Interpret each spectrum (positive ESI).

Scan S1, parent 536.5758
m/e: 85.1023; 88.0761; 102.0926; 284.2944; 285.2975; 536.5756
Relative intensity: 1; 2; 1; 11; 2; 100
label: -; C4H10NO+; -; C18H38NO+; -; precursor
-> Likely N-octadecyloctadecanamide, CCCCCCCCCCCCCCCCCCNC(=O)CCCCCCCCCCCCCCCCC or a close isomer (C36H73NO, [M+H]+). Likely class: Fatty Acyls. Estimated probability 0.70. tR 6.8 min.
Candidates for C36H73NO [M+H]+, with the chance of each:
0.70 N-octadecyloctadecanamide, CCCCCCCCCCCCCCCCCCNC(=O)CCCCCCCCCCCCCCCCC
0.05 16-methyl-N-(16-methylheptadecyl)heptadecanamide, CC(C)CCCCCCCCCCCCCCCNC(=O)CCCCCCCCCCCCCCC(C)C
0.04 N-(2-ethylhexadecyl)octadecanamide, CCCCCCCCCCCCCCCCCC(=O)NCC(CC)CCCCCCCCCCCCCC
0.21 not listed

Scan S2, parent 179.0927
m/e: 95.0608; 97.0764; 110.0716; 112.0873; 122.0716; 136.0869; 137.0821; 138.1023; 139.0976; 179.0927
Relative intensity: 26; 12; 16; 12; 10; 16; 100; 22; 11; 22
label: C5H7N2+ (C3H4N2O lost); C5H9N2+ (C3H2N2O lost); C5H8N3+ (C3H3NO lost); C5H10N3+ (C3HNO lost); C6H8N3+ (C2H3NO lost); C7H10N3+ (HNCO lost); C6H9N4+ (C2H2O lost); -; -; precursor
-> Ion C8H11N4O+, likely [M+H]+ of C8H10N4O; structure open. Estimated probability 0.83. tR 6.9 min.

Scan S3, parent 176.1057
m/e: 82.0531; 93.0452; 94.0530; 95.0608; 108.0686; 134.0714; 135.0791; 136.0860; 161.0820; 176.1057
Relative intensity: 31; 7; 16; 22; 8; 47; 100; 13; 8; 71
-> By mass alone: 161.0820 C8H9N4+, 134.0714 C7H8N3+. tR 6.9 min.

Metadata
Organism: Homo sapiens
MS platform: Q Exactive
Study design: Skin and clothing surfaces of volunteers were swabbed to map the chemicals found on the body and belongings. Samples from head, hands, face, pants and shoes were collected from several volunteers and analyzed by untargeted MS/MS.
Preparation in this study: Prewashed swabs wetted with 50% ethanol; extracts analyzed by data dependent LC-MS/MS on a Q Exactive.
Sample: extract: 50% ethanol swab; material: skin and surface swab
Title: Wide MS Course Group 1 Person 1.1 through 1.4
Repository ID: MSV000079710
